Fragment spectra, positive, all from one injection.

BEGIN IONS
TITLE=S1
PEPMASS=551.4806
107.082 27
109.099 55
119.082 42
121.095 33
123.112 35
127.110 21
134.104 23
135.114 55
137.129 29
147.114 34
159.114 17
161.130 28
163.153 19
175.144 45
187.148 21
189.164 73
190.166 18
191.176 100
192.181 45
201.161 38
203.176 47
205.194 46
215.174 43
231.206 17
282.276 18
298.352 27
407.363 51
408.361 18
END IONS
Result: Best ion formula, uncertain: C38H63O2+. Much of the strong signal is not assigned to this ion. RT = 643 s

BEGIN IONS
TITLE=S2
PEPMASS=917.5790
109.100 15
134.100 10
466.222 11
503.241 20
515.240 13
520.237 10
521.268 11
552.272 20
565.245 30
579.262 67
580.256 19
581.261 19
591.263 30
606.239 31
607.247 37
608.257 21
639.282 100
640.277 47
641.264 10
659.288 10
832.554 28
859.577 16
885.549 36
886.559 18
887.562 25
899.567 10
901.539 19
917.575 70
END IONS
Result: Mass differences fit H2O to 899.567. By mass alone: 109.100 C8H13+. RT = 645 s

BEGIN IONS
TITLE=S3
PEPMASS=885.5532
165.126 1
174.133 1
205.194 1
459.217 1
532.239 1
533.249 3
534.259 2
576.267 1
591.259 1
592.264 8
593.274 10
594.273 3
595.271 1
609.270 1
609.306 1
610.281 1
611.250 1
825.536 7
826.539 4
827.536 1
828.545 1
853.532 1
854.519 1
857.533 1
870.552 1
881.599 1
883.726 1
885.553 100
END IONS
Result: Best ion formula, uncertain: C55H73N4O6+. A better scan would help confirm this. RT = 650 s

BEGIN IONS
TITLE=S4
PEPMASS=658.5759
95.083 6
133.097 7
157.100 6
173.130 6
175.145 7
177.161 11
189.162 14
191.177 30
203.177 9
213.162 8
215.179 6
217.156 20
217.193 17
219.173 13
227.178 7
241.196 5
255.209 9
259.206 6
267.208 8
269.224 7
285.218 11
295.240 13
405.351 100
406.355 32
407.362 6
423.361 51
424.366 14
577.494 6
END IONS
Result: Best ion formula, uncertain: C42H76NO4+. A better scan would help confirm this. Much of the strong signal is not assigned to this ion. RT = 651 s

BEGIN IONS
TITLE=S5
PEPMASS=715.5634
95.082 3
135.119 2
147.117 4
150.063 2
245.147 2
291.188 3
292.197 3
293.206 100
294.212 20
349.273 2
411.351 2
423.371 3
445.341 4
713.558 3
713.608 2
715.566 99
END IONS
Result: Best ion formula, uncertain: C46H76NaO4+. A better scan would help confirm this. RT = 654 s

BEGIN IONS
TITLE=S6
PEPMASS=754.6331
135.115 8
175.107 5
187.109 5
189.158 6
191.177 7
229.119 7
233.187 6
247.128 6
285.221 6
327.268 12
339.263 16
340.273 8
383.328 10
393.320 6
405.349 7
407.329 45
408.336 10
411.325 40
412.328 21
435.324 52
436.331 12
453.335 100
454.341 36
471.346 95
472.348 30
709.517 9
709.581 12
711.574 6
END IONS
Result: Ion C48H84NO5+, likely [M+NH4]+ of C48H80O5; structure open. RT = 657 s.
Peak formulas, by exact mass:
471.346 = C30H47O4+
453.335 = C30H45O3+
436.331 = C30H44O2+•
411.325 = C28H43O2+
407.329 = C29H43O+
405.349 = C30H45+
327.268 = C23H35O+
285.221 = C20H29O+
Structure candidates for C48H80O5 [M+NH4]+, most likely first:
CCCCCCCCCCCCCCCCCC(=O)OC1CCC2(C)C(CCC3(C)C2C(=O)C=C2C4CC(C)(C(=O)O)CCC4(C)CCC23C)C1(C)C, p=23%
none of these, p=77%

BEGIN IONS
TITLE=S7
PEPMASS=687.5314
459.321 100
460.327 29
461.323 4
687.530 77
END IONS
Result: Ion C44H72NaO4+, likely [M+Na]+ of C44H72O4; structure open. This ion alone may not settle the call. RT = 663 s.
Peak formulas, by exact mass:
687.530 = precursor
459.321 = C30H44NaO2+

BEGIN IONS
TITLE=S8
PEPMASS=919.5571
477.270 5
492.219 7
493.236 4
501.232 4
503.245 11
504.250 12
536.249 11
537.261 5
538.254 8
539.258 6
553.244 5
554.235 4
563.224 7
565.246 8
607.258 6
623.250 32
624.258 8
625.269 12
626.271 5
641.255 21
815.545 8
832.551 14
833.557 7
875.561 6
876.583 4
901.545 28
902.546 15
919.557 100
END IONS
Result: Ion C55H75N4O8+, likely [M+H]+ of C55H74N4O8; structure open. A better scan would help confirm this. RT = 664 s.
Peak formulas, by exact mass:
919.557 = precursor
901.545 = C55H73N4O7+ loss of H2O
832.551 = C54H74NO6+ loss of CHN3O2
625.269 = C37H39NO8+•
624.258 = C37H38NO8+
623.250 = C35H35N4O7+
607.258 = C37H37NO7+•
565.246 = C33H33N4O5+
563.224 = C30H33N3O8+•
554.235 = C28H34N4O8+•
553.244 = C32H33N4O5+
539.258 = C38H35O3+
538.254 = C29H36N3O7+
536.249 = C30H36N2O7+•
504.250 = C29H34N3O5+
477.270 = C24H37N4O6+
Structure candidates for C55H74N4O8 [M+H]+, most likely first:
C=CC1=C(C)C2=NC1=CC1=NC(=C(CC)C1=CO)C=C1N=C(C(C(=O)O)=C1C)C(C(O)(O)C(C)=O)=C1NC(=C2)C(C)C1CCC(=O)OCC=C(C)CCCC(C)CCCC(C)CCCC(C)C, p=22%
CCc1c(C=O)c2cc3[nH]c(cc4nc(c5c6nc(cc1[nH]2)C(C)=C6C(=O)C5C(=O)OC)C(CCC(=O)OCC=C(C)CCCC(C)CCCC(C)CCCC(C)C)C4C)c(C)c3C(O)CO (in silico), p=3%
none of these, p=75%

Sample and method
Organism: Atta texana
Mass spectrometer: maXis
Study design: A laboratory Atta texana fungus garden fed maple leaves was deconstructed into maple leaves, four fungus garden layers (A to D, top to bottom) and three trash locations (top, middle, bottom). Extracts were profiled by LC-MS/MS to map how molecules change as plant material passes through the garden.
Material: fungus garden
Extract: dichloromethane-methanol (2:1)
Setting: fungus garden layer D
Method: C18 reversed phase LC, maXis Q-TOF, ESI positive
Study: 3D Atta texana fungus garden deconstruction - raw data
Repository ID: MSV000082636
